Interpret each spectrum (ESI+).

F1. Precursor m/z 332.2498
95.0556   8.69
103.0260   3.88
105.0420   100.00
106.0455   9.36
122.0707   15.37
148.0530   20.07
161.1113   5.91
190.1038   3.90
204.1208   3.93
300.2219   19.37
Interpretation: Mass differences fit CH4O to 300.2219. Fragments with one fitting formula: 122.0707 C6H8N3+. RT = 2.6 min

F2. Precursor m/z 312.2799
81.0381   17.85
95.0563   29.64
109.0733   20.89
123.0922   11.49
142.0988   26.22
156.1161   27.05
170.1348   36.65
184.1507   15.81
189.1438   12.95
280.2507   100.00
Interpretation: Unassigned. RT = 3.3 min

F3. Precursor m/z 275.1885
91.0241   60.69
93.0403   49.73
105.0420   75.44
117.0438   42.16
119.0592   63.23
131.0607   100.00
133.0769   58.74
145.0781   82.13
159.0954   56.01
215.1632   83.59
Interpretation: Fragments with one fitting formula: 131.0607 C8H7N2+. RT = 3.4 min

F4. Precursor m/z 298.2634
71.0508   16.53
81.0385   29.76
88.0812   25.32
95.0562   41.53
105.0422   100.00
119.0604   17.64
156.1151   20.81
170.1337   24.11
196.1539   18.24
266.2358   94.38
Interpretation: Mass differences fit CH4O to 266.2358. RT = 2.6 min

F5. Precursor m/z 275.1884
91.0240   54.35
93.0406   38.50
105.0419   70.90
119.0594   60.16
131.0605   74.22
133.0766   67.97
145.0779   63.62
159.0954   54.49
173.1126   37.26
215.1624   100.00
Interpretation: Fragments with one fitting formula: 133.0766 C8H9N2+, 131.0605 C8H7N2+. RT = 3.4 min

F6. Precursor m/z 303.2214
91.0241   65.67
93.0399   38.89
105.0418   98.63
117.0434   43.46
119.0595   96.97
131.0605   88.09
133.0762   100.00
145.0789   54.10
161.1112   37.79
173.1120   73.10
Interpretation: No confident match or formula. RT = 3.5 min

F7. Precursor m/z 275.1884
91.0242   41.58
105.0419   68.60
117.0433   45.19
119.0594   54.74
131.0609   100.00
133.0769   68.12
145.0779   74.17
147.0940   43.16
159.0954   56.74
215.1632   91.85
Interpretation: Fragments with one fitting formula: 131.0609 C8H7N2+. RT = 3.4 min

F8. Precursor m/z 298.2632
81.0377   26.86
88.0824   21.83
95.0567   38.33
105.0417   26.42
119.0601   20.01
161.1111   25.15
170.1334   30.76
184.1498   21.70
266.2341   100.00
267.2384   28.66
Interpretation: Unknown. RT = 2.6 min

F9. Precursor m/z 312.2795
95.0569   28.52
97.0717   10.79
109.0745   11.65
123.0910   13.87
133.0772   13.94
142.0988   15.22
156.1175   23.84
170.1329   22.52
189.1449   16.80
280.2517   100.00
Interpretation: Mass differences fit CH4O to 280.2517. RT = 3.2 min

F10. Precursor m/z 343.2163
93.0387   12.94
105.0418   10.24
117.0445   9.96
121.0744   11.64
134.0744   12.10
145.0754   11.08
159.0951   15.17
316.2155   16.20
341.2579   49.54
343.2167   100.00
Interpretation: Fragments with one fitting formula: 145.0754 C9H9N2+, 117.0445 C7H5N2+. RT = 3.5 min

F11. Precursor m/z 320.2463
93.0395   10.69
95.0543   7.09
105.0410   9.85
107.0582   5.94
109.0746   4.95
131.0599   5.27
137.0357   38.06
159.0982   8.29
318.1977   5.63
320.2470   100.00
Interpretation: Not annotated. RT = 2.7 min

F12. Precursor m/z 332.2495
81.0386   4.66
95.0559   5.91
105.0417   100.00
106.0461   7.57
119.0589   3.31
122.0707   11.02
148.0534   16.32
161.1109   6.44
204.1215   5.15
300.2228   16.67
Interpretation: Mass differences fit CH4O to 300.2228. Fragments with one fitting formula: 122.0707 C6H8N3+. RT = 2.6 min

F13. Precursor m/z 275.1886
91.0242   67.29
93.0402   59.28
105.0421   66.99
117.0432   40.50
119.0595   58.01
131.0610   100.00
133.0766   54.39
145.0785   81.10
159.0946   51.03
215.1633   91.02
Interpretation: Fragments with one fitting formula: 133.0766 C8H9N2+. RT = 3.4 min

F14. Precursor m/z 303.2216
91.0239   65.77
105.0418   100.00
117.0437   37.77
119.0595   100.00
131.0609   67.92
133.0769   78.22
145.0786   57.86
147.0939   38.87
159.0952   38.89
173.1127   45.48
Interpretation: No confident match or formula. RT = 3.4 min

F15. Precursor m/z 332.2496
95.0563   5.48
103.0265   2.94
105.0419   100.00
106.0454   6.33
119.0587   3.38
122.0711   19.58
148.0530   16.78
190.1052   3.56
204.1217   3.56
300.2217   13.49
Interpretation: Mass differences fit CH4O to 300.2217. Fragments with one fitting formula: 122.0711 C6H8N3+. RT = 2.6 min

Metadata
Organism: Lyngbya sp.
Mass spectrometer: impact HD
Setting: Palmyra Atoll
Latitude and longitude as deposited: 5.89 N, 162.10 W
Extract: dichloromethane-methanol (2:1)
Material: cyanobacterial biomass
Study: Moorena bouillonii extracts
